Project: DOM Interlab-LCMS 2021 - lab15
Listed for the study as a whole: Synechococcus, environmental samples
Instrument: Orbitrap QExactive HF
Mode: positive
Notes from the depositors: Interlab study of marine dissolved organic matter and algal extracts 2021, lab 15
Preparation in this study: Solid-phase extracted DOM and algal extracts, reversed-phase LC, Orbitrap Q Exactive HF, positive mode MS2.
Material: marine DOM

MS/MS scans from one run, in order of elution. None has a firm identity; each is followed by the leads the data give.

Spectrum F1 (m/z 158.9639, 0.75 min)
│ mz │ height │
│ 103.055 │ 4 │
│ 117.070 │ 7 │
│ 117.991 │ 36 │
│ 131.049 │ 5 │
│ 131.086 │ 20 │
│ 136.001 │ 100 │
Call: No formula scored well. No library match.

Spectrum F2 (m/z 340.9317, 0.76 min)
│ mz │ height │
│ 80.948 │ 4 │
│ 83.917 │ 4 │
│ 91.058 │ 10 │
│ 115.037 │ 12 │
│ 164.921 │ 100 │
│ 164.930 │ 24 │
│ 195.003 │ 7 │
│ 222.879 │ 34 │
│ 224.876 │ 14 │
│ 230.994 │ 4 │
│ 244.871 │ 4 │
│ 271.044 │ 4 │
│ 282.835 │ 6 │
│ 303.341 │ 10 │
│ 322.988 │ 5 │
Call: Reads as inorganic or metal-containing ion. Confidence 0.80.

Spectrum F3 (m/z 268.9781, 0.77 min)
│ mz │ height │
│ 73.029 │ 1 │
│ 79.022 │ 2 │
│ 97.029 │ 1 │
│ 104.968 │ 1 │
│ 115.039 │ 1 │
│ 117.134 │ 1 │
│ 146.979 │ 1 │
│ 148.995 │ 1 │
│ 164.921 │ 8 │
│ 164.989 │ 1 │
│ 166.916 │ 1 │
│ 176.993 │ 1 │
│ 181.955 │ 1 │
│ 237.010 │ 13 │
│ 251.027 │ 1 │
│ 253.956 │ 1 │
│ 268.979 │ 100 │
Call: No formula scored well. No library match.

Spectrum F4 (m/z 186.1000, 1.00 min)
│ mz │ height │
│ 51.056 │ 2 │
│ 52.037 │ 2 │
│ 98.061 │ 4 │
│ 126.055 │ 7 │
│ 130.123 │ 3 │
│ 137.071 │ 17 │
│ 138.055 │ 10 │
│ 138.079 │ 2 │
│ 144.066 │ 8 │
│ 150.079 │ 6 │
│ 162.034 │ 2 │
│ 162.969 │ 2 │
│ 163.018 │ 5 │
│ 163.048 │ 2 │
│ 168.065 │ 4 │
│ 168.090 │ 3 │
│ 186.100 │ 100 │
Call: Losses from the precursor: H2O to 168.090, 2 H2O to 150.079. Low-mass fragments fit 144.066 C6H10NO3+. No formula scored well. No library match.

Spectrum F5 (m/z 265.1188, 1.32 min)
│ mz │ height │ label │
│ 175.123 │ 1 │  │
│ 176.070 │ 1 │  │
│ 179.081 │ 1 │  │
│ 193.097 │ 1 │  │
│ 203.118 │ 1 │  │
│ 204.101 │ 1 │  │
│ 205.097 │ 1 │  │
│ 219.112 │ 1 │  │
│ 221.129 │ 1 │ C12H17N2O2+ loss of CO2 │
│ 229.097 │ 1 │ C13H13N2O2+ loss of 2 H2O │
│ 242.060 │ 1 │  │
│ 247.071 │ 1 │  │
│ 247.108 │ 15 │ C13H15N2O3+ loss of H2O │
│ 265.118 │ 100 │ precursor │
Call: C13H17N2O4+; most likely C13H16N2O4 as [M+H]+. No structure assigned. Confidence 0.70.

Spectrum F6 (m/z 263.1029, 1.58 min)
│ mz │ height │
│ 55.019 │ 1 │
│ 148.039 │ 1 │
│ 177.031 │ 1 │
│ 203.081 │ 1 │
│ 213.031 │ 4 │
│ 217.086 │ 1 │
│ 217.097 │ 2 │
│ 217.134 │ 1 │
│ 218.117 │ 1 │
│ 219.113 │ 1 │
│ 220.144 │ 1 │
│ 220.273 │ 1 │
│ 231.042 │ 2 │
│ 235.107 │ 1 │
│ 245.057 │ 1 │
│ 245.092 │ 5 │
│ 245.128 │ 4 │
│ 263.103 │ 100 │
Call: C13H15N2O4+; most likely C13H14N2O4 as [M+H]+. No structure assigned.

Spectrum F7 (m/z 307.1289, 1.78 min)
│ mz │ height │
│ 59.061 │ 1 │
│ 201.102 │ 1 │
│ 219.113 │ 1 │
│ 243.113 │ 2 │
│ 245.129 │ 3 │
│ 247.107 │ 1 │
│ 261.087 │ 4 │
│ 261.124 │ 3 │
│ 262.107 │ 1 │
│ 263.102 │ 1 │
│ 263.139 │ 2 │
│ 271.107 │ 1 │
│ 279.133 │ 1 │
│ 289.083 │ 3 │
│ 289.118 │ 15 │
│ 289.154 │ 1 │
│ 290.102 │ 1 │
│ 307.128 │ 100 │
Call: Composition C15H19N2O5+; not identified further.

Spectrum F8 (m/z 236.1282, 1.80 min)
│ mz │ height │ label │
│ 162.091 │ 1 │ C10H12NO+ loss of C3H6O2 │
│ 164.071 │ 1 │ C9H10NO2+ loss of C4H8O │
│ 164.107 │ 1 │ C10H14NO+ loss of C3H4O2 │
│ 176.071 │ 2 │ C10H10NO2+ loss of C3H8O │
│ 176.107 │ 1 │ C11H14NO+ loss of C2H4O2 │
│ 178.087 │ 1 │ C10H12NO2+ loss of C3H6O │
│ 190.086 │ 4 │ C11H12NO2+ loss of C2H6O │
│ 190.123 │ 1 │ C12H16NO+ loss of CH2O2 │
│ 192.102 │ 2 │ C11H14NO2+ loss of C2H4O │
│ 208.097 │ 2 │ C11H14NO3+ loss of C2H4 │
│ 208.133 │ 1 │ C12H18NO2+ loss of CO │
│ 218.045 │ 1 │  │
│ 218.081 │ 4 │  │
│ 218.102 │ 1 │  │
│ 218.118 │ 4 │ C13H16NO2+ loss of H2O │
│ 218.154 │ 1 │  │
│ 220.139 │ 1 │  │
│ 236.128 │ 100 │ precursor │
Call: Composition C13H18NO3+; not identified further. Confidence 1.00.

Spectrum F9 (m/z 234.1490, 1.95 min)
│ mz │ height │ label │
│ 136.076 │ 1 │ C8H10NO+ loss of C6H10O │
│ 136.112 │ 1 │ C9H14N+ loss of C5H6O2 │
│ 148.076 │ 1 │ C9H10NO+ loss of C5H10O │
│ 160.076 │ 1 │ C10H10NO+ loss of C4H10O │
│ 162.092 │ 1 │ C10H12NO+ loss of C4H8O │
│ 174.091 │ 1 │ C11H12NO+ loss of C3H8O │
│ 188.071 │ 1 │  │
│ 188.107 │ 1 │ C12H14NO+ loss of C2H6O │
│ 190.086 │ 1 │ C11H12NO2+ loss of C3H8 │
│ 190.122 │ 1 │ C12H16NO+ loss of C2H4O │
│ 192.052 │ 1 │  │
│ 192.102 │ 1 │ C11H14NO2+ loss of C3H6 │
│ 206.081 │ 2 │  │
│ 206.117 │ 2 │ C12H16NO2+ loss of C2H4 │
│ 216.065 │ 1 │  │
│ 216.102 │ 2 │  │
│ 216.138 │ 2 │  │
│ 234.149 │ 100 │ precursor │
Call: Composition C14H20NO2+; not identified further. Confidence 0.95.

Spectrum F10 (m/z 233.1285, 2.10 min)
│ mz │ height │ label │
│ 159.081 │ 1 │ C11H11O+ loss of C2H6N2O │
│ 173.096 │ 1 │ C12H13O+ loss of CH4N2O │
│ 187.075 │ 2 │ C12H11O2+ loss of CH6N2 │
│ 187.112 │ 1 │  │
│ 187.123 │ 4 │ C12H15N2+ loss of CH2O2 │
│ 188.107 │ 1 │ C12H14NO+ loss of CH3NO │
│ 189.091 │ 1 │ C12H13O2+ loss of CH4N2 │
│ 189.138 │ 2 │ C12H17N2+ loss of CO2 │
│ 205.086 │ 1 │  │
│ 205.097 │ 1 │ C11H13N2O2+ loss of C2H4 │
│ 205.133 │ 2 │ C12H17N2O+ loss of CO │
│ 215.070 │ 1 │  │
│ 215.082 │ 1 │  │
│ 215.106 │ 1 │  │
│ 215.118 │ 2 │ C13H15N2O+ loss of H2O │
│ 216.102 │ 1 │ C13H14NO2+ loss of NH3 │
│ 216.138 │ 1 │  │
│ 233.128 │ 100 │ precursor │
Call: C13H17N2O2+; most likely C13H16N2O2 as [M+H]+. No structure assigned. Confidence 0.78.

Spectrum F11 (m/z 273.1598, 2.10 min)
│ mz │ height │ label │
│ 171.080 │ 1 │ C12H11O+ │
│ 199.075 │ 1 │ C13H11O2+ loss of C3H10N2 │
│ 199.112 │ 1 │ C14H15O+ loss of C2H6N2O │
│ 202.123 │ 4 │ C13H16NO+ loss of C3H5NO │
│ 213.069 │ 2 │  │
│ 213.090 │ 1 │  │
│ 227.071 │ 1 │  │
│ 227.107 │ 1 │ C15H15O2+ loss of CH6N2 │
│ 228.102 │ 1 │ C14H14NO2+ loss of C2H7N │
│ 231.134 │ 1 │  │
│ 241.063 │ 1 │  │
│ 245.080 │ 1 │  │
│ 245.093 │ 1 │  │
│ 255.065 │ 1 │  │
│ 255.077 │ 1 │  │
│ 255.113 │ 1 │  │
│ 255.149 │ 3 │ C16H19N2O+ loss of H2O │
│ 273.160 │ 100 │ precursor │
Call: Ion formula probably C16H21N2O2+. Confidence 0.69.

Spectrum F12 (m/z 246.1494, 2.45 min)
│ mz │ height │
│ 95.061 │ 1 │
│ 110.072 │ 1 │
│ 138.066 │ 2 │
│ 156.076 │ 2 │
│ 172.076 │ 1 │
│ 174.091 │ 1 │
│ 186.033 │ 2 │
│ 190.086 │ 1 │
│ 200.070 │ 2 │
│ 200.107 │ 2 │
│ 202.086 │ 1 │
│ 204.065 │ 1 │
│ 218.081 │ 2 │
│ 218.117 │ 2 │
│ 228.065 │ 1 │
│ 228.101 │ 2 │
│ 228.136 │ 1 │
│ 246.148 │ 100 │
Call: Ion formula probably C15H20NO2+.

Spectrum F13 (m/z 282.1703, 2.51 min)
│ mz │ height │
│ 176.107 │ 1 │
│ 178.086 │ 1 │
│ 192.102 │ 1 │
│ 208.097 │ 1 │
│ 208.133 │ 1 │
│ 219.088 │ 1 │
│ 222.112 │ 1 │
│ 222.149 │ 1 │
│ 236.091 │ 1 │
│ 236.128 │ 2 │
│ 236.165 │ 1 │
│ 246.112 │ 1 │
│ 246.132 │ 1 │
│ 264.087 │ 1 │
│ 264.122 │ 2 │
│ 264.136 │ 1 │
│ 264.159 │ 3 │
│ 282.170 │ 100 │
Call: Composition C15H24NO4+; not identified further.

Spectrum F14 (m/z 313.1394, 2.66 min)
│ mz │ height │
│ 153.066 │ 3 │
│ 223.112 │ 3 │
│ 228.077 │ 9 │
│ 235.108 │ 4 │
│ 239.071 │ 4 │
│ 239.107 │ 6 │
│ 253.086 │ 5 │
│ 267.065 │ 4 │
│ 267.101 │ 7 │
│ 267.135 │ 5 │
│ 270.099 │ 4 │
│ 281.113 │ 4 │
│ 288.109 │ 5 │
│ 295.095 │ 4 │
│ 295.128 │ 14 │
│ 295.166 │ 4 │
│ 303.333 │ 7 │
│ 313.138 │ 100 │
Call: Losses from the precursor: CH2O2 to 267.135. Low-mass fragments fit 153.066 C7H9N2O2+. No formula scored well. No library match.

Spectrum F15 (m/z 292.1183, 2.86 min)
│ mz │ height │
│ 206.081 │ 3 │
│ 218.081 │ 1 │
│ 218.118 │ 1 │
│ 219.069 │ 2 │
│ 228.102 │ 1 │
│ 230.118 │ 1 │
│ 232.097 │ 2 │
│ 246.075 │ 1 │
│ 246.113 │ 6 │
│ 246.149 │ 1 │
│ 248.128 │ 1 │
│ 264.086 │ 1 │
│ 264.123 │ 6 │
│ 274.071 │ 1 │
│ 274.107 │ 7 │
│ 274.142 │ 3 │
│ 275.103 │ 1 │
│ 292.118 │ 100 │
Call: Ion formula probably C15H18NO5+.

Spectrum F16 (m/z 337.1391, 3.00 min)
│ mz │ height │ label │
│ 204.102 │ 1 │ C12H14NO2+ │
│ 243.113 │ 1 │ C14H15N2O2+ loss of C2H6O4 │
│ 247.108 │ 1 │ C13H15N2O3+ loss of C3H6O3 │
│ 259.108 │ 1 │ C14H15N2O3+ loss of C2H6O3 │
│ 273.124 │ 2 │ C15H17N2O3+ loss of CH2O2 + H2O │
│ 274.107 │ 2 │  │
│ 275.139 │ 3 │ C15H19N2O3+ loss of CH2O3 │
│ 277.118 │ 2 │ C14H17N2O4+ loss of C2H4O2 │
│ 291.099 │ 3 │ C14H15N2O5+ loss of C2H6O │
│ 291.135 │ 4 │ C15H19N2O4+ loss of CH2O2 │
│ 293.150 │ 3 │ C15H21N2O4+ loss of CO2 │
│ 301.119 │ 5 │ C16H17N2O4+ loss of 2 H2O │
│ 303.332 │ 2 │  │
│ 305.113 │ 3 │  │
│ 319.093 │ 3 │  │
│ 319.129 │ 17 │ C16H19N2O5+ loss of H2O │
│ 320.113 │ 2 │ C16H18NO6+ loss of NH3 │
│ 337.140 │ 100 │ precursor │
Call: Ion formula probably C16H21N2O6+. Confidence 0.85.

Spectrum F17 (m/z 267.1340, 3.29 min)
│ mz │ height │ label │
│ 100.076 │ 1 │ C5H10NO+ │
│ 122.024 │ 3 │ C6H4NO2+ │
│ 124.076 │ 3 │ C7H10NO+ │
│ 166.123 │ 3 │ C10H16NO+ │
│ 179.082 │ 4 │ C9H11N2O2+ loss of C4H8O2 │
│ 203.117 │ 2 │  │
│ 205.133 │ 2 │  │
│ 207.113 │ 2 │ C11H15N2O2+ loss of C2H4O2 │
│ 221.128 │ 4 │ C12H17N2O2+ loss of CH2O2 │
│ 222.148 │ 2 │  │
│ 223.108 │ 2 │ C11H15N2O3+ loss of C2H4O │
│ 231.113 │ 7 │ C13H15N2O2+ loss of 2 H2O │
│ 235.144 │ 3 │  │
│ 239.069 │ 2 │  │
│ 239.106 │ 2 │  │
│ 249.088 │ 2 │  │
│ 249.123 │ 14 │  │
│ 267.134 │ 100 │ precursor │
Call: C13H19N2O4+; most likely C13H18N2O4 as [M+H]+. No structure assigned. Confidence 0.71.

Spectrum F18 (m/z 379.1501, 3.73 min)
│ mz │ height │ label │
│ 179.070 │ 3 │ C10H11O3+ │
│ 229.086 │ 2 │ C14H13O3+ │
│ 287.090 │ 3 │  │
│ 301.083 │ 2 │ C15H13N2O5+ loss of C3H10O2 │
│ 301.119 │ 4 │ C16H17N2O4+ loss of C2H6O3 │
│ 303.338 │ 5 │  │
│ 305.116 │ 3 │  │
│ 317.116 │ 3 │  │
│ 319.094 │ 4 │ C15H15N2O6+ loss of C3H8O │
│ 319.129 │ 4 │ C16H19N2O5+ loss of C2H4O2 │
│ 333.108 │ 8 │  │
│ 333.145 │ 4 │ C17H21N2O5+ loss of CH2O2 │
│ 343.092 │ 2 │  │
│ 347.124 │ 3 │ C17H19N2O6+ loss of CH4O │
│ 361.105 │ 17 │  │
│ 361.141 │ 14 │ C18H21N2O6+ loss of H2O │
│ 361.176 │ 3 │  │
│ 379.151 │ 100 │ precursor │
Call: Ion formula probably C18H23N2O7+. Confidence 0.80.

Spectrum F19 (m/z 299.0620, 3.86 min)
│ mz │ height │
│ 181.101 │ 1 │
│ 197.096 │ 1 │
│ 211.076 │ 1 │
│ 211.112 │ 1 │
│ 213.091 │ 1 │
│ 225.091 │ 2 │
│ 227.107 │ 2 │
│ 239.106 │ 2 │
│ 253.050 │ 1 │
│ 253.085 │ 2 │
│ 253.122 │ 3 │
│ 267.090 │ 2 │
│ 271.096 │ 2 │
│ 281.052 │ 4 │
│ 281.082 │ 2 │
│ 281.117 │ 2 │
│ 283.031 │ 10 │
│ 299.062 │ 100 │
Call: Losses from the precursor: H2O to 281.052. No formula scored well. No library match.

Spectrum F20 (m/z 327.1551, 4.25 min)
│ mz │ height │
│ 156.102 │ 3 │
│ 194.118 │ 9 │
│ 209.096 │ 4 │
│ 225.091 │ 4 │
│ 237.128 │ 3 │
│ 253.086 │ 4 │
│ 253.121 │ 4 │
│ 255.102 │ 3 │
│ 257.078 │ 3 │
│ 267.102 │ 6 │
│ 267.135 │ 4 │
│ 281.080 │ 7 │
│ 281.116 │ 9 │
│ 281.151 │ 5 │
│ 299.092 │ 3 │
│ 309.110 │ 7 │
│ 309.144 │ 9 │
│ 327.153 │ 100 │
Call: Losses from the precursor: CH2O2 to 281.151, C2H4O2 to 267.135. No formula scored well. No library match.

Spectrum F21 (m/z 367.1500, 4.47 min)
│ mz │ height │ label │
│ 221.094 │ 2 │ C11H13N2O3+ │
│ 287.139 │ 2 │ C16H19N2O3+ loss of CH4O4 │
│ 289.119 │ 4 │ C15H17N2O4+ loss of C2H6O3 │
│ 293.115 │ 2 │ C14H17N2O5+ loss of C3H6O2 │
│ 305.115 │ 2 │ C15H17N2O5+ loss of C2H6O2 │
│ 305.150 │ 5 │ C16H21N2O4+ loss of CH2O3 │
│ 307.130 │ 4 │ C15H19N2O5+ loss of C2H4O2 │
│ 317.114 │ 4 │ C16H17N2O5+ loss of CH6O2 │
│ 321.111 │ 3 │  │
│ 321.146 │ 6 │ C16H21N2O5+ loss of CH2O2 │
│ 331.132 │ 5 │  │
│ 335.124 │ 7 │ C16H19N2O6+ loss of CH4O │
│ 335.161 │ 2 │  │
│ 349.107 │ 8 │  │
│ 349.141 │ 17 │ C17H21N2O6+ loss of H2O │
│ 349.176 │ 5 │  │
│ 350.123 │ 2 │  │
│ 367.151 │ 100 │ precursor │
Call: Composition C17H23N2O7+; not identified further. This scan alone may not settle the call. Confidence 0.96.

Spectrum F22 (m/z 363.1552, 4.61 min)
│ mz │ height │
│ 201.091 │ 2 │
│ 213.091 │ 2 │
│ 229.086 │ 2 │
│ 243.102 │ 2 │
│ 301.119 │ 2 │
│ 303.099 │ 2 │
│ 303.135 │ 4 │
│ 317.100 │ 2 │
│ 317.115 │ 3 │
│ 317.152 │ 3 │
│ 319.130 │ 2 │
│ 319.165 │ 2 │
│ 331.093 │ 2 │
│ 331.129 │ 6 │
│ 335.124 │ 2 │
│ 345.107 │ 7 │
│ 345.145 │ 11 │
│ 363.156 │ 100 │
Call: Losses from the precursor: H2O to 345.145, C2H4 to 335.124, C2H6O to 317.115, C2H4O2 to 303.135. No formula scored well. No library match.

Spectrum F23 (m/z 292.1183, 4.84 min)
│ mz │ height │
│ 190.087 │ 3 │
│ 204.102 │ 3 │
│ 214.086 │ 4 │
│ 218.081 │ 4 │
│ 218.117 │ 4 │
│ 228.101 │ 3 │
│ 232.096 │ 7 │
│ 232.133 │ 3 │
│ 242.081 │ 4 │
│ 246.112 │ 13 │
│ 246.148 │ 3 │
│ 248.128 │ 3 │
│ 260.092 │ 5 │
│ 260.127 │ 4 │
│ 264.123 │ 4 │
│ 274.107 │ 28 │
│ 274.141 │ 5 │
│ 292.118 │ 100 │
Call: C15H18NO5+; most likely C15H17NO5 as [M+H]+. No structure assigned.

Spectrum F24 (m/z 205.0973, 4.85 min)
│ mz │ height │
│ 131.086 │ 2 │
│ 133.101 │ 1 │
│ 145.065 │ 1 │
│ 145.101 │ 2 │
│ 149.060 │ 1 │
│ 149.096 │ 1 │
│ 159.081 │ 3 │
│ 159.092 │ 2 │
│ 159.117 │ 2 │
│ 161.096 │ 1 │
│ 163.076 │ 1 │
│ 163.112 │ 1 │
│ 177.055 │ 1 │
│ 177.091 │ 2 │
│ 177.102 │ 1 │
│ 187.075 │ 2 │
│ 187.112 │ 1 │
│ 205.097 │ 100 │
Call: Composition C11H13N2O2+; not identified further.

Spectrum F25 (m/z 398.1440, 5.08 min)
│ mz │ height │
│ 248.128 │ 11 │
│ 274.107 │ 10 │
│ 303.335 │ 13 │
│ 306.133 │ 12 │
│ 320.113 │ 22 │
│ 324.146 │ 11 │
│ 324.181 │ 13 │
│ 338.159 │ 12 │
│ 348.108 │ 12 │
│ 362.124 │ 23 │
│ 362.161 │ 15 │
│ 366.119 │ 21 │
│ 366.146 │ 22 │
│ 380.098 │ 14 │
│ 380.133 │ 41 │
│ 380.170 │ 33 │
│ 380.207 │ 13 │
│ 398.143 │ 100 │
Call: Losses from the precursor: CH4O to 366.119, 2 H2O to 362.124, C2H2O3 to 324.146. No formula scored well. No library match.
